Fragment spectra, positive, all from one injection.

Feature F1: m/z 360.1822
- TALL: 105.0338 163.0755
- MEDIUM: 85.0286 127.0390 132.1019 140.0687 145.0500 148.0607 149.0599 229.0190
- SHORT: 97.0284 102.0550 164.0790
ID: Tentatively Di(propylene glycol) dibenzoate, CC(COCC(C)OC(=O)c1ccccc1)OC(=O)c1ccccc1 or a related isomer (C20H22O5, [M+NH4]+). This scan alone may not settle the call. Elutes at 0.4 min.
Fragment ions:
  m/z 85.0286 C4H5O2+
  m/z 97.0284 C5H5O2+
  m/z 105.0338 C7H5O+
  m/z 127.0390 C6H7O3+
  m/z 145.0500 C6H9O4+
  m/z 149.0599 C9H9O2+
  m/z 163.0755 C10H11O2+
Chance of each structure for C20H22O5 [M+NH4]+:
  0.26 Di(propylene glycol) dibenzoate, CC(COCC(C)OC(=O)c1ccccc1)OC(=O)c1ccccc1
  0.13 2-(2-benzoyloxypropoxy)propyl benzoate, CC(COC(=O)c1ccccc1)OCC(C)OC(=O)c1ccccc1
  0.07 2-(1-benzoyloxypropan-2-yloxy)propyl benzoate, CC(COC(=O)c1ccccc1)OC(C)COC(=O)c1ccccc1
  0.04 3-(3-benzoyloxypropoxy)propyl benzoate, O=C(OCCCOCCCOC(=O)c1ccccc1)c1ccccc1
  0.50 other

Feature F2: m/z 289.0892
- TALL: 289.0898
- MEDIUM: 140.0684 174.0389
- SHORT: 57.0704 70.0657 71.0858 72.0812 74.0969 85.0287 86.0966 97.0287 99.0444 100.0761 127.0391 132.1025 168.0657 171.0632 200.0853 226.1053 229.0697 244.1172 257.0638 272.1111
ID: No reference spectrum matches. No formula scored well. Neutral losses: CH4O to 257.0638. By mass alone: 86.0966 C5H12N+, 85.0287 C4H5O2+, 72.0812 C4H10N+, 71.0858 C5H11+, 57.0704 C4H9+. Possible markers: 86.0966 (leucine or isoleucine immonium). Elutes at 0.4 min.

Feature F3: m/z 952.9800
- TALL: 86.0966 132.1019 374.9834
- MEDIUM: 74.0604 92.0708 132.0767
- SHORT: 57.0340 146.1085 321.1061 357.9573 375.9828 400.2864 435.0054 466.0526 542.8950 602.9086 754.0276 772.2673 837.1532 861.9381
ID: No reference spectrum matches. No formula scored well. By mass alone: 92.0708 C3H10NO2+, 86.0966 C5H12N+, 74.0604 C3H8NO+. Possible markers: 86.0966 (leucine or isoleucine immonium). Elutes at 0.5 min.

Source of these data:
Source: Homo sapiens
MS platform: Q Exactive
Method: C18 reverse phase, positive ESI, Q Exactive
Extract: ethanol-water (9:1)
Material: feces
Repository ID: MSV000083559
